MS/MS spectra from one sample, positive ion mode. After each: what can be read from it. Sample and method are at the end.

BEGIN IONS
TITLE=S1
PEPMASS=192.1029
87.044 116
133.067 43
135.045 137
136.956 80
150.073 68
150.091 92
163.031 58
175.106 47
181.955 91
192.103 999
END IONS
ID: Best ion formula, uncertain: C11H14NO2+. A better scan would help confirm this. Retention time: 64 s.

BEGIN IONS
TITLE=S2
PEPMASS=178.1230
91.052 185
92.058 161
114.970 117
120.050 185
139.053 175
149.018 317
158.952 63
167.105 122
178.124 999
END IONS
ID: Best ion formula, uncertain: C11H16NO+. Retention time: 90 s.

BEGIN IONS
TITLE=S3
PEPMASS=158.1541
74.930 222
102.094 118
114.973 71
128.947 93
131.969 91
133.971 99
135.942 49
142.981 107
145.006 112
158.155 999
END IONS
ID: Best ion formula, uncertain: C9H20NO+. Retention time: 184 s.

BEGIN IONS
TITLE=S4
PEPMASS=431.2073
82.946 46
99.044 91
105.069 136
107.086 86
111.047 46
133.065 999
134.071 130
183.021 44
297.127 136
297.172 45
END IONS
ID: Likely formula C24H30O7 ([M+H]+, ion C24H31O7+). Likely class: Benzene and substituted derivatives. Estimated probability 0.87. Retention time: 207 s.
Peak assignments: 297.127 C22H17O+ | 133.065 C9H9O+ | 107.086 C8H11+ | 105.069 C8H9+ | 99.044 C5H7O2+

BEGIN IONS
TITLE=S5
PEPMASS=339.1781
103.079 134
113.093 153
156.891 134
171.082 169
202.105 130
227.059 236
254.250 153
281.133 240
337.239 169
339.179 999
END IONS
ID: Best ion formula, uncertain: C16H28NaO6+. Retention time: 217 s.

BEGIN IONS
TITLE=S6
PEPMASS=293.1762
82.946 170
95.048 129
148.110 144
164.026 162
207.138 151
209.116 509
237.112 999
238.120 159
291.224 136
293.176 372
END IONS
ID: Best ion formula, uncertain: C17H25O4+. A better scan would help confirm this. Estimated probability 0.66. Retention time: 274 s.
Peak assignments: 293.176 C17H25O4+ precursor | 238.120 C13H18O4+• | 237.112 C13H17O4+ (loss of C4H8) | 209.116 C12H17O3+ (loss of C5H8O) | 207.138 C13H19O2+ (loss of C4H6O2)

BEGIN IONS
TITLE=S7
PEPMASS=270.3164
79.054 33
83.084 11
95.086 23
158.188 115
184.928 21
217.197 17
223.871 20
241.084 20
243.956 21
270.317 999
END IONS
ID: Best ion formula, uncertain: C18H40N+. Retention time: 283 s.

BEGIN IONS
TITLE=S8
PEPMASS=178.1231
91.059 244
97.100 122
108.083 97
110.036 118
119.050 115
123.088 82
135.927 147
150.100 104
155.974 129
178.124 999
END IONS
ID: Ion formula C11H16NO+; adduct and structure open. Retention time: 288 s.

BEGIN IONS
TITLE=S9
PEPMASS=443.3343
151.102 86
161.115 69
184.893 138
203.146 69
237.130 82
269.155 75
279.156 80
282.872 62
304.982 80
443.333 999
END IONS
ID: Best ion formula, uncertain: C23H48NaO6+. This ion alone may not settle the call. Retention time: 303 s.

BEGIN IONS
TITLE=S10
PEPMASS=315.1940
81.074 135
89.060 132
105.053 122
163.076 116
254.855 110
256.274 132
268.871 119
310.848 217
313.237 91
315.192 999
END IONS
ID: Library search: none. No confident formula. Retention time: 306 s.

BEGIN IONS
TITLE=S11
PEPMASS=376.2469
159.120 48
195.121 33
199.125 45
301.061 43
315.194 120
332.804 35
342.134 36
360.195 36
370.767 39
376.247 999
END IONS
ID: Best ion formula, uncertain: C20H35NNaO4+. This ion alone may not settle the call. Retention time: 308 s.

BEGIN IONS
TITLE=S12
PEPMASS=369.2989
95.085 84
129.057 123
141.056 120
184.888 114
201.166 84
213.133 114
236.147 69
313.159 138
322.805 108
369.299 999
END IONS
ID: Best ion formula, uncertain: C20H42NaO4+. This ion alone may not settle the call. Retention time: 353 s.

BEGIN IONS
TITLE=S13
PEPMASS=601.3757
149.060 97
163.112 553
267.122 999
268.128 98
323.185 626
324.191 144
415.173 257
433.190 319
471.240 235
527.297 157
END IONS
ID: Best ion formula, uncertain: C35H53O8+. Estimated probability 0.55. Retention time: 357 s.
Peak assignments: 527.297 C31H43O7+ (loss of C4H10O) | 471.240 C27H35O7+ | 415.173 C23H27O7+ | 324.191 C18H28O5+• | 323.185 C18H27O5+ | 267.122 C14H19O5+ | 163.112 C11H15O+ | 149.060 C9H9O2+
Structure candidates for C35H52O8 [M+H]+, most likely first: CC(C)(C)c1cc(CCC(=O)OCC(CO)(CO)COC(=O)CCc2cc(C(C)(C)C)c(O)c(C(C)(C)C)c2)ccc1O (in silico) 0.13 | none of these 0.87

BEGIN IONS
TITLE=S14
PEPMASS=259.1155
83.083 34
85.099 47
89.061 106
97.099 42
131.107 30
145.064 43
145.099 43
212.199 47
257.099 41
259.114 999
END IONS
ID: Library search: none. No confident formula. Mass differences fit C6H8O6 to 83.083. Retention time: 395 s.

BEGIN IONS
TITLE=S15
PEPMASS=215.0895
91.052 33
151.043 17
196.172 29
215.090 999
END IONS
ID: Best ion formula, uncertain: C8H16NaO5+. Retention time: 405 s.

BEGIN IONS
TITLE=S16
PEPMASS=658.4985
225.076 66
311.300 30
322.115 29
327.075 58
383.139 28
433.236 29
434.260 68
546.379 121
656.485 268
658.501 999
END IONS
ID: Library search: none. No confident formula. Retention time: 502 s.

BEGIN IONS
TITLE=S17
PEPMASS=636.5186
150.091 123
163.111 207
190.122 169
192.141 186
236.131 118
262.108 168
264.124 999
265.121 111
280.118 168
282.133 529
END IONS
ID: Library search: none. No confident formula. Retention time: 503 s.

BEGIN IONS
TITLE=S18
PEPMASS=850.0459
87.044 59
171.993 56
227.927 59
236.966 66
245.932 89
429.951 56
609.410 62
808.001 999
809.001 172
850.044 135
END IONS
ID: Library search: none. No confident formula. Mass differences fit C3H6 to 808.001. Retention time: 558 s.

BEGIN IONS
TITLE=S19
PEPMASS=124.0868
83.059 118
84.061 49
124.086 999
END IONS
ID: Best ion formula, uncertain: C6H10N3+. Possibly formed in the source. Estimated probability 0.88. Retention time: 564 s.
Peak assignments: 124.086 C6H10N3+ precursor | 83.059 C4H7N2+ (loss of C2H3N)

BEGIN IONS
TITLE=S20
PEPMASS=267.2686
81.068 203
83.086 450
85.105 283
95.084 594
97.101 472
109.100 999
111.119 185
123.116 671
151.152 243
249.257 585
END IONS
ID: Ion formula C18H35O+; adduct and structure open. A better scan would help confirm this. Retention time: 595 s.

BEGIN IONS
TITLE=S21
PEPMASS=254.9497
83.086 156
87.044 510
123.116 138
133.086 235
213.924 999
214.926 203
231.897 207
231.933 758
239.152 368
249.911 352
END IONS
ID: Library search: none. No confident formula. Retention time: 760 s.

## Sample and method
Mass spectrometer: maXis
Run type: blank
Method: RP C18 LC-MS/MS positive, maXis qTOF
Study: AMG 500 antibiotics 09222016
